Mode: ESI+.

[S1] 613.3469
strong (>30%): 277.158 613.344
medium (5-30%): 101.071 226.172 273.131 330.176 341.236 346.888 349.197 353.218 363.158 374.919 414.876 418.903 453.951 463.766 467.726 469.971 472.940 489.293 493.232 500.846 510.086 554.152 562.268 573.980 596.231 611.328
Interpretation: Ion formula probably C26H54NaO14+. This ion alone may not settle the call. Some main peaks are unassigned, so the spectrum may be mixed. Eluted at 3.9 min.

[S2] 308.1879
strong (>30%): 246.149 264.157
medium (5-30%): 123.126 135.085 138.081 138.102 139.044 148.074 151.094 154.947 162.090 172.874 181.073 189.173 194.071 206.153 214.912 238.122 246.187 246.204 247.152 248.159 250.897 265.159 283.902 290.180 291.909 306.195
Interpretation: Ion formula probably C17H26NO4+. Some main peaks are unassigned, so the spectrum may be mixed. Eluted at 4.4 min.

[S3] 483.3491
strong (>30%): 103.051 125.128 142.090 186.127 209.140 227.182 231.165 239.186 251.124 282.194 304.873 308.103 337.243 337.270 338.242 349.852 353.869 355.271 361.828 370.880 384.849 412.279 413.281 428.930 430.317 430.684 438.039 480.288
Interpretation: Ion formula probably C26H47N2O6+. A better scan would help confirm this. Some main peaks are unassigned, so the spectrum may be mixed. Eluted at 5.1 min.

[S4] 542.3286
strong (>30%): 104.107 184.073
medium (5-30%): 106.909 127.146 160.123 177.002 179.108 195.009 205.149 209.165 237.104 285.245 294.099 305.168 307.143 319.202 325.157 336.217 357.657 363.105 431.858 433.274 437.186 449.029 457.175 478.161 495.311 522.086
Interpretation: Ion formula probably C28H49NO7P+. A better scan would help confirm this. Estimated probability 0.80. Eluted at 6.0 min.
Annotated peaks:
  m/z 433.274 C22H42O6P+
  m/z 336.217 C19H30NO4+
  m/z 325.157 C17H26O4P+
  m/z 319.202 C16H32O4P+
  m/z 184.073 C5H15NO4P+
  m/z 179.108 C11H15O2+
  m/z 104.107 C5H14NO+

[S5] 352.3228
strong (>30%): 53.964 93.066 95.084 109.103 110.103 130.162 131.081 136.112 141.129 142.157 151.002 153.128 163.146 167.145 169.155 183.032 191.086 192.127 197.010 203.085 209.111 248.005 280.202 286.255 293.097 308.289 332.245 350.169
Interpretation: Ion formula probably C22H42NO2+. This ion alone may not settle the call. Some main peaks are unassigned, so the spectrum may be mixed. Eluted at 7.8 min.

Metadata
Organisms in the study include: Acropora, Porites
Acquired on: maXis
Setting: Malden island
Material: coral or algae tissue disc
Extract: 70% methanol
Method: maXis qTOF positive mode
Transect sample: C
Data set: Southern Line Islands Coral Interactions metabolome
